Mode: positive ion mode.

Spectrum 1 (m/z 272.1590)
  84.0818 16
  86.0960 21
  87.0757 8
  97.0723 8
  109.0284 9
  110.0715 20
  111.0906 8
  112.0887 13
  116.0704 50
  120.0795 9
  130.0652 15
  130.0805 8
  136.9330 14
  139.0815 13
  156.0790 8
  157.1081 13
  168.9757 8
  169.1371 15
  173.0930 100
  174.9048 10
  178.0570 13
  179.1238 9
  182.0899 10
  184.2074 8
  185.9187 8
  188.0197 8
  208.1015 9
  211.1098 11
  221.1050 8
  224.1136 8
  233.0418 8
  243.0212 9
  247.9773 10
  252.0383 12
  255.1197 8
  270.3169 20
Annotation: Ion C12H22N3O4+, likely [M+H]+ of C12H21N3O4; structure open. This scan alone may not settle the call. (p = 0.81). tR 1.3 min.
Peak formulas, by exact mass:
- 84.0818 = C5H10N+
- 86.0960 = C5H12N+
- 109.0284 = C6H5O2+
- 110.0715 = C5H8N3+
- 111.0906 = C6H11N2+
- 116.0704 = C5H10NO2+
- 120.0795 = C8H10N+
- 130.0652 = C9H8N+
- 173.0930 = C7H13N2O3+ (loss of C5H9NO)
- 211.1098 = C10H15N2O3+ (loss of C2H7NO)
Possible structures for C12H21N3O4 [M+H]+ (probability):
- Val-Gly-Pro, CC(C)C(N)C(=O)NCC(=O)N1CCCC1C(=O)O 0.33
- other 0.67

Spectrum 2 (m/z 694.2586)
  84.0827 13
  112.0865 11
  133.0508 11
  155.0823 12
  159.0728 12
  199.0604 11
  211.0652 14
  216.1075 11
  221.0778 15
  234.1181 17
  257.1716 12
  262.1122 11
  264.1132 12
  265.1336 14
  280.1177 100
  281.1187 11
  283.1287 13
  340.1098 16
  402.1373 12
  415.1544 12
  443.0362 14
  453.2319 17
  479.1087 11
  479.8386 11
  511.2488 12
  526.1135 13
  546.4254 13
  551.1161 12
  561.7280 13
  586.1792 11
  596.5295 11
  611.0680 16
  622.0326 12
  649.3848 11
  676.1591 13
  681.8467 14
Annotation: Ion formula probably C29H44NO18+. This scan alone may not settle the call. (p = 0.78). tR 1.5 min.
Peak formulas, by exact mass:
- 133.0508 = C5H9O4+
- 199.0604 = C9H11O5+
- 280.1177 = C14H18NO5+
- 443.0362 = C13H15O17+
- 479.1087 = C18H23O15+

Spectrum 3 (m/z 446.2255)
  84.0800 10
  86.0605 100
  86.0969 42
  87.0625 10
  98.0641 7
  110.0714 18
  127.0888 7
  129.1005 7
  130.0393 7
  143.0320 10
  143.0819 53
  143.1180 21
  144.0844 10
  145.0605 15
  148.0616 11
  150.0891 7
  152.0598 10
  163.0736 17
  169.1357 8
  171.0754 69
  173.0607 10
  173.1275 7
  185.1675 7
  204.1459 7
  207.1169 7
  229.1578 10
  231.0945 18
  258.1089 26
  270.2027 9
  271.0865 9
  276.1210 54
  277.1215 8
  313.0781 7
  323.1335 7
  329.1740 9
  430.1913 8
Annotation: Ion C18H32N5O8+, likely [M+H]+ of C18H31N5O8; structure open. This scan alone may not settle the call. (p = 0.83). tR 1.7 min.
Peak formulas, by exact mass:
- 84.0800 = C5H10N+
- 86.0605 = C4H8NO+
- 86.0969 = C5H12N+
- 110.0714 = C5H8N3+
- 127.0888 = C6H11N2O+
- 130.0393 = C7H4N3+
- 143.0819 = C6H11N2O2+
- 143.1180 = C7H15N2O+
- 145.0605 = C5H9N2O3+
- 169.1357 = C9H17N2O+
- 173.0607 = C11H9O2+
- 185.1675 = C10H21N2O+
- 204.1459 = C7H18N5O2+
- 258.1089 = C10H16N3O5+
- 271.0865 = C6H15N4O8+
- 329.1740 = C15H25N2O6+
- 430.1913 = C17H28N5O8+ (loss of CH4)

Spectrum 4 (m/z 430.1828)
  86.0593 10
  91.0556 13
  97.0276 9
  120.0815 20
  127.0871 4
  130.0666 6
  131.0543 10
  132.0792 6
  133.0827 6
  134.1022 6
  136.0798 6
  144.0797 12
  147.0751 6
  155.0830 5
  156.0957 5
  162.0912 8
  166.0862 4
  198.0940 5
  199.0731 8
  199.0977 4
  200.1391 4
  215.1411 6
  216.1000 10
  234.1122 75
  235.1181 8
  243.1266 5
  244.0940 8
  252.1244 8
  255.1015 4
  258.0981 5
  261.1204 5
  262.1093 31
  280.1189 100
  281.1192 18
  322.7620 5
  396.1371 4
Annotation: Low-mass fragments fit 147.0751 C5H11N2O3+, 86.0593 C4H8NO+. Tentative formulas, best first: C18H28N3O9+ (score 0.10, explains 96%). tR 1.5 min.

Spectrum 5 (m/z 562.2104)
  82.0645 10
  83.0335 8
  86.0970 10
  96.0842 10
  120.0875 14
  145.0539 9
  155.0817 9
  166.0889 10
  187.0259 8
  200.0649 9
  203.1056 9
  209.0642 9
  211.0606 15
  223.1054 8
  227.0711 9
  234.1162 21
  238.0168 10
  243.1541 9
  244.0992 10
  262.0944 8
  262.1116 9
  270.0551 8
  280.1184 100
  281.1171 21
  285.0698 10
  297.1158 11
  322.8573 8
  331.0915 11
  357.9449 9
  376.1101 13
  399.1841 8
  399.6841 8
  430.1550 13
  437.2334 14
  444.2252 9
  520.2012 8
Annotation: Ion formula probably C24H36NO14+. This scan alone may not settle the call. (p = 0.72). tR 1.3 min.
Peak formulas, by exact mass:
- 82.0645 = C5H8N+
- 86.0970 = C5H12N+
- 187.0259 = C7H7O6+
- 203.1056 = C13H15O2+
- 209.0642 = C7H13O7+
- 211.0606 = C10H11O5+
- 227.0711 = C14H11O3+
- 244.0992 = C14H14NO3+
- 262.0944 = C10H16NO7+
- 280.1184 = C14H18NO5+
- 281.1171 = C18H17O3+
- 376.1101 = C11H22NO13+
- 444.2252 = C21H34NO9+
- 520.2012 = C22H34NO13+ (loss of C2H2O)

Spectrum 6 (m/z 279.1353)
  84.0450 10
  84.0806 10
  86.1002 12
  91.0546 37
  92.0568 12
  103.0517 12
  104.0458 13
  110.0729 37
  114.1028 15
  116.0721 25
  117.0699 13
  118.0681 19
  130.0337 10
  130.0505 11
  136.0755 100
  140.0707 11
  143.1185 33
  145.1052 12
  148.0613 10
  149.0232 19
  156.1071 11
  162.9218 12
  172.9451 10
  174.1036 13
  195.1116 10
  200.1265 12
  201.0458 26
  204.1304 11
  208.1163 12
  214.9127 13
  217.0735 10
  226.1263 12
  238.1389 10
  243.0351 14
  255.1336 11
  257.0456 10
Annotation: [M+H]+ of C14H18N2O4; a weak lead is tyrosyl-proline, NC(Cc1ccc(O)cc1)C(=O)N1CCCC1C(=O)O or something close to it. This scan alone may not settle the call. (p = 0.56). tR 1.6 min.
Peak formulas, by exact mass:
- 84.0450 = C4H6NO+
- 84.0806 = C5H10N+
- 91.0546 = C7H7+
- 103.0517 = C3H7N2O2+
- 116.0721 = C5H10NO2+
- 117.0699 = C9H9+
- 130.0505 = C5H8NO3+
- 136.0755 = C8H10NO+
- 140.0707 = C7H10NO2+
- 143.1185 = C7H15N2O+
- 148.0613 = C5H10NO4+
- 149.0232 = C8H5O3+
- 195.1116 = C10H15N2O2+ (loss of C4H4O2)
Possible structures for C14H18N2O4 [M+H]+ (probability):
- tyrosyl-proline, NC(Cc1ccc(O)cc1)C(=O)N1CCCC1C(=O)O 0.16
- other 0.84

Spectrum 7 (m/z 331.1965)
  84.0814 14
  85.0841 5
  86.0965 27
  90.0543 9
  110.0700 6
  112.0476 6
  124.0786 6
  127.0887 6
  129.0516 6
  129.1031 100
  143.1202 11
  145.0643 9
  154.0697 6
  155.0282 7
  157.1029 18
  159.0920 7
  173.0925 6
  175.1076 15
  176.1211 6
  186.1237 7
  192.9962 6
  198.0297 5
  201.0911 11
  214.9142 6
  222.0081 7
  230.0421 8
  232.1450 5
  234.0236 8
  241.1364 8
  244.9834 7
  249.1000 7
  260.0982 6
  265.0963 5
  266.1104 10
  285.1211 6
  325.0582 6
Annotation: Ion formula probably C14H27N4O5+. This scan alone may not settle the call. (p = 0.64). tR 1.5 min.
Peak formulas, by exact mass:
- 84.0814 = C5H10N+
- 86.0965 = C5H12N+
- 90.0543 = C3H8NO2+
- 110.0700 = C5H8N3+
- 127.0887 = C6H11N2O+
- 129.1031 = C6H13N2O+
- 143.1202 = C7H15N2O+
- 145.0643 = C10H9O+
- 157.1029 = C12H13+
- 159.0920 = C10H11N2+
- 173.0925 = C7H13N2O3+
- 175.1076 = C7H15N2O3+
- 186.1237 = C8H16N3O2+
- 232.1450 = C13H18N3O+ (loss of CH9NO4)

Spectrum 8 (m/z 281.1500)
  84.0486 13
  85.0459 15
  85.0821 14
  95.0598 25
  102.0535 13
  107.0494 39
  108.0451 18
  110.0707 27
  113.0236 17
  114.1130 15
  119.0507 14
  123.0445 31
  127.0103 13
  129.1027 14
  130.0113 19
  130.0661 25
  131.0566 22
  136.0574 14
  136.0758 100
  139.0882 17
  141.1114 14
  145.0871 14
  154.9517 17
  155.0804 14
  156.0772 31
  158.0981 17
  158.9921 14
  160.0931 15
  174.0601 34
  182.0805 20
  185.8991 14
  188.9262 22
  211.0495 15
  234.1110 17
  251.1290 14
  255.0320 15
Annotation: Ion C14H21N2O4+, likely [M+H]+ of C14H20N2O4; structure open. This scan alone may not settle the call. (p = 0.88). tR 1.4 min.
Peak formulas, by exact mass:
- 95.0598 = C5H7N2+
- 102.0535 = C4H8NO2+
- 107.0494 = C7H7O+
- 108.0451 = C6H6NO+
- 113.0236 = C5H5O3+
- 119.0507 = C8H7O+
- 123.0445 = C7H7O2+
- 129.1027 = C6H13N2O+
- 130.0661 = C9H8N+
- 136.0758 = C8H10NO+
- 139.0882 = C7H11N2O+
- 145.0871 = C7H13O3+
- 155.0804 = C7H11N2O2+
- 158.0981 = C11H12N+
- 182.0805 = C9H12NO3+ (loss of C5H9NO)
- 234.1110 = C13H16NO3+ (loss of CH5NO)
Possible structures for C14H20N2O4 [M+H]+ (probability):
- 2-(5-aminopentanoylamino)-3-(4-hydroxyphenyl)propanoic acid, NCCCCC(=O)NC(Cc1ccc(O)cc1)C(=O)O 0.18
- CC(C)(N)CC(=O)NC(Cc1ccc(O)cc1)C(=O)O 0.07
- 2-(4-aminopentanoylamino)-3-(4-hydroxyphenyl)propanoic acid, CC(N)CCC(=O)NC(Cc1ccc(O)cc1)C(=O)O 0.06
- 2-(3-aminopentanoylamino)-3-(4-hydroxyphenyl)propanoic acid, CCC(N)CC(=O)NC(Cc1ccc(O)cc1)C(=O)O 0.04
- CC(C)(CN)C(=O)NC(Cc1ccc(O)cc1)C(=O)O 0.04
- other 0.61

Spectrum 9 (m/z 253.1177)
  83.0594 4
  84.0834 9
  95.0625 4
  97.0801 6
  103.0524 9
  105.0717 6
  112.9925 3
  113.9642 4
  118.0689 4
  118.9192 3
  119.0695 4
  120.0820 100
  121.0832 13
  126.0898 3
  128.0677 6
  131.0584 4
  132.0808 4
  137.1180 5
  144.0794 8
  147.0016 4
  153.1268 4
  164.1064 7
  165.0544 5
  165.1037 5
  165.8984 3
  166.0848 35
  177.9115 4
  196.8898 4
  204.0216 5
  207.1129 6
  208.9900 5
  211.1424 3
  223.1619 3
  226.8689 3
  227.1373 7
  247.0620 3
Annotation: Ion C12H17N2O4+, likely [M+H]+ of C12H16N2O4; structure open. (p = 0.79). tR 1.7 min.
Peak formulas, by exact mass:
- 103.0524 = C3H7N2O2+
- 105.0717 = C8H9+
- 119.0695 = C5H11O3+
- 120.0820 = C8H10N+
- 132.0808 = C9H10N+
- 144.0794 = C10H10N+
- 164.1064 = C10H14NO+ (loss of C2H3NO3)
- 165.0544 = C9H9O3+ (loss of C3H8N2O)
- 165.1037 = C9H13N2O+ (loss of C3H4O3)
- 166.0848 = C9H12NO2+ (loss of C3H5NO2)
- 207.1129 = C11H15N2O2+ (loss of CH2O2)

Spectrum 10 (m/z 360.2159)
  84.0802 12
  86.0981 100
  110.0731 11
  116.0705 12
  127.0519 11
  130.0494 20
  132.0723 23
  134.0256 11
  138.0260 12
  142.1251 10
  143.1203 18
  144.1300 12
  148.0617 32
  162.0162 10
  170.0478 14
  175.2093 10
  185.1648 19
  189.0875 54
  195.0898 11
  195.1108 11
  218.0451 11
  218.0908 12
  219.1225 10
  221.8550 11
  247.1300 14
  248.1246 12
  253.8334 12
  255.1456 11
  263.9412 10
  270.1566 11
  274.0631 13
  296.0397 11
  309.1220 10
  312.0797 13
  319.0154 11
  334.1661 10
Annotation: [M+H]+ of C16H29N3O6; a weak lead is Leu-Val-Glu, CC(C)CC(N)C(=O)NC(C(=O)NC(CCC(=O)O)C(=O)O)C(C)C or something close to it. This scan alone may not settle the call. (p = 0.51). tR 1.6 min.
Peak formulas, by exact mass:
- 84.0802 = C5H10N+
- 86.0981 = C5H12N+
- 116.0705 = C5H10NO2+
- 127.0519 = C5H7N2O2+
- 130.0494 = C5H8NO3+
- 134.0256 = C7H4NO2+
- 148.0617 = C5H10NO4+
- 185.1648 = C10H21N2O+
- 189.0875 = C7H13N2O4+
- 219.1225 = C10H19O5+
- 247.1300 = C10H19N2O5+
- 248.1246 = C9H18N3O5+
Possible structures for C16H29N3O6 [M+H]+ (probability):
- Leu-Val-Glu, CC(C)CC(N)C(=O)NC(C(=O)NC(CCC(=O)O)C(=O)O)C(C)C 0.26
- Ile-Val-Glu, CCC(C)C(N)C(=O)NC(C(=O)NC(CCC(=O)O)C(=O)O)C(C)C 0.11
- other 0.63

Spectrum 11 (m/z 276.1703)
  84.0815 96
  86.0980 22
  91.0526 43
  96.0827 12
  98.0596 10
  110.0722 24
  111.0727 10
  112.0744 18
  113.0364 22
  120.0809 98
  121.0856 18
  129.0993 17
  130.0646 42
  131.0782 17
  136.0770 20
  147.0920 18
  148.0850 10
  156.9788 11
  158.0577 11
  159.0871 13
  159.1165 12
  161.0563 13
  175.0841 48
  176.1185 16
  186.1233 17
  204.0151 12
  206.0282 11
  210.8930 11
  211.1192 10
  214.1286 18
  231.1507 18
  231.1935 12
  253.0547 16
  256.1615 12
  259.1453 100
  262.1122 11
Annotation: Ion C15H22N3O2+, likely [M+H]+ of C15H21N3O2; structure open. This scan alone may not settle the call. (p = 0.72). tR 1.4 min.
Peak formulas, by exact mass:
- 84.0815 = C5H10N+
- 86.0980 = C5H12N+
- 96.0827 = C6H10N+
- 98.0596 = C5H8NO+
- 110.0722 = C5H8N3+
- 112.0744 = C6H10NO+
- 113.0364 = C4H5N2O2+
- 120.0809 = C8H10N+
- 130.0646 = C9H8N+
- 136.0770 = C8H10NO+
- 147.0920 = C9H11N2+
- 159.1165 = C12H15+
- 176.1185 = C10H14N3+
- 186.1233 = C8H16N3O2+ (loss of C7H6)
- 231.1507 = C14H19N2O+ (loss of CH3NO)
- 259.1453 = C15H19N2O2+ (loss of NH3)
Possible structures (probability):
- 3-(4-aminobutyl)-6-benzylpiperazine-2,5-dione, NCCCCC1NC(=O)C(Cc2ccccc2)NC1=O as [M+H]+ 0.28
- Lysylphenylalanine, NCCCCC(N)C(=O)NC(Cc1ccccc1)C(=O)O as [M+H-H2O]+ 0.03
- other 0.69

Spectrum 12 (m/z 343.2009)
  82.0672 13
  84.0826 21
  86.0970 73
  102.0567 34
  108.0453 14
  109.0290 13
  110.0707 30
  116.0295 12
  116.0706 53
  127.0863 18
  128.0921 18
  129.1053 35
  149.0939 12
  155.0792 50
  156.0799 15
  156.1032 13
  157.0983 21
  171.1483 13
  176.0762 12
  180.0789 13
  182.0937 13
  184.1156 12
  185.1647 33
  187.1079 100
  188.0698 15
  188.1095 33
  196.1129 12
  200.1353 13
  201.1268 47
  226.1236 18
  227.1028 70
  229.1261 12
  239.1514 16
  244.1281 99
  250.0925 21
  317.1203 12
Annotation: Ion formula probably C15H27N4O5+. This scan alone may not settle the call. (p = 0.63). tR 1.3 min.
Peak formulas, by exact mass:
- 82.0672 = C5H8N+
- 84.0826 = C5H10N+
- 86.0970 = C5H12N+
- 102.0567 = C4H8NO2+
- 108.0453 = C6H6NO+
- 109.0290 = C6H5O2+
- 110.0707 = C5H8N3+
- 116.0706 = C5H10NO2+
- 127.0863 = C6H11N2O+
- 149.0939 = C5H13N2O3+
- 156.1032 = C8H14NO2+
- 157.0983 = C7H13N2O2+
- 171.1483 = C9H19N2O+
- 182.0937 = C8H12N3O2+
- 185.1647 = C10H21N2O+
- 187.1079 = C8H15N2O3+
- 196.1129 = C14H14N+
- 227.1028 = C10H15N2O4+
- 239.1514 = C11H19N4O2+
- 244.1281 = C10H18N3O4+ (loss of C5H9NO)

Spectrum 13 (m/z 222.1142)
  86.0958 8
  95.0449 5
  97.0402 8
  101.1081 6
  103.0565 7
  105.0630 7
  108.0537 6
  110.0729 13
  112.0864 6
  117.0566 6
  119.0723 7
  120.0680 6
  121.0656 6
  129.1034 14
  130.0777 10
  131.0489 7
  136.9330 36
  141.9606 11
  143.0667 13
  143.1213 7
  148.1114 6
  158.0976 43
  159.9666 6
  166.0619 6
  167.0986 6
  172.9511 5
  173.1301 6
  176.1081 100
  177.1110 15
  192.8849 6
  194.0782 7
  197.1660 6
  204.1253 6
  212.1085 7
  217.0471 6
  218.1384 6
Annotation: Ion formula probably C12H16NO3+. (p = 0.54). tR 1.6 min.
Peak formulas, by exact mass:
- 86.0958 = C5H12N+
- 117.0566 = C5H9O3+
- 119.0723 = C5H11O3+
- 121.0656 = C8H9O+
- 131.0489 = C9H7O+ (loss of C3H9NO2)
- 148.1114 = C10H14N+ (loss of C2H2O3)
- 158.0976 = C11H12N+ (loss of CH2O2 + H2O)
- 176.1081 = C11H14NO+ (loss of CH2O2)

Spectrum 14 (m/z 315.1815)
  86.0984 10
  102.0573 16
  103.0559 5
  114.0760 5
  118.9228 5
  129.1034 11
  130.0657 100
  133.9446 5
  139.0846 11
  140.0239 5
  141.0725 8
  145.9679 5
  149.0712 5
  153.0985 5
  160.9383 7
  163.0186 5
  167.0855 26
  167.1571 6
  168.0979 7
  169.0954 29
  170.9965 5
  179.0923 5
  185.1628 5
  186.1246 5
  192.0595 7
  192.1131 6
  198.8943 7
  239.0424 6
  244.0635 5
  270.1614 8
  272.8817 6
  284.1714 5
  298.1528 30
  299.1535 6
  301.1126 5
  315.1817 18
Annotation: Ion formula probably C17H23N4O2+. (p = 0.53). tR 1.7 min.
Peak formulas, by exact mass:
- 86.0984 = C5H12N+
- 103.0559 = C8H7+
- 129.1034 = C6H13N2O+
- 130.0657 = C9H8N+
- 149.0712 = C8H9N2O+
- 167.0855 = C13H11+
- 179.0923 = C8H11N4O+
- 186.1246 = C8H16N3O2+
- 192.1131 = C10H14N3O+
- 270.1614 = C16H20N3O+ (loss of CH3NO)
- 298.1528 = C17H20N3O2+ (loss of NH3)
- 315.1817 = C17H23N4O2+ precursor

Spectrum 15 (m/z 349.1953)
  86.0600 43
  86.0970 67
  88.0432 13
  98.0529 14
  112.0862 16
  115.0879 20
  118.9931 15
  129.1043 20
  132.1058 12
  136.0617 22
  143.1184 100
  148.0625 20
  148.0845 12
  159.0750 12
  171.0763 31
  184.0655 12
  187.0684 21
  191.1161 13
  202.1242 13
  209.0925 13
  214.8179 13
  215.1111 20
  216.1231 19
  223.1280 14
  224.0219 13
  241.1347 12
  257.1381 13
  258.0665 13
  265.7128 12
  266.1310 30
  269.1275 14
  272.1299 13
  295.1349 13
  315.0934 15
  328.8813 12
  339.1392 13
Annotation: Low-mass fragments fit 129.1043 C6H13N2O+, 115.0879 C5H11N2O+, 86.0970 C5H12N+, 86.0600 C4H8NO+. tR 1.7 min.

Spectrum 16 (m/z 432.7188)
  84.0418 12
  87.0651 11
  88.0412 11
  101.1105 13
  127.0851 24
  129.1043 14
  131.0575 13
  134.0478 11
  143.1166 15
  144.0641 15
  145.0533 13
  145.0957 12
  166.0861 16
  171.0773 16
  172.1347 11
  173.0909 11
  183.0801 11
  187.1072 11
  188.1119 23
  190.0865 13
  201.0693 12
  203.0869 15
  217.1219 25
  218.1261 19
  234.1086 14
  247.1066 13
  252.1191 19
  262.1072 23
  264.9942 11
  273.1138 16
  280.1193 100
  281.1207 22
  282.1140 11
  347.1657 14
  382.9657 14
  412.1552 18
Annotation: Low-mass fragments fit 129.1043 C6H13N2O+, 88.0412 C3H6NO2+. tR 1.7 min.

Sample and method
Mass spectrometer: maXis
Preparation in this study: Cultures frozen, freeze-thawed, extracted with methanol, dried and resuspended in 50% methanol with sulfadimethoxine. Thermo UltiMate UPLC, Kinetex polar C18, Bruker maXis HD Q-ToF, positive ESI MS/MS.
Sample: method: polar C18 reverse phase, positive ESI, maXis Q-ToF; run type: medium control; extract: methanol; time: 72 h anaerobic incubation
Data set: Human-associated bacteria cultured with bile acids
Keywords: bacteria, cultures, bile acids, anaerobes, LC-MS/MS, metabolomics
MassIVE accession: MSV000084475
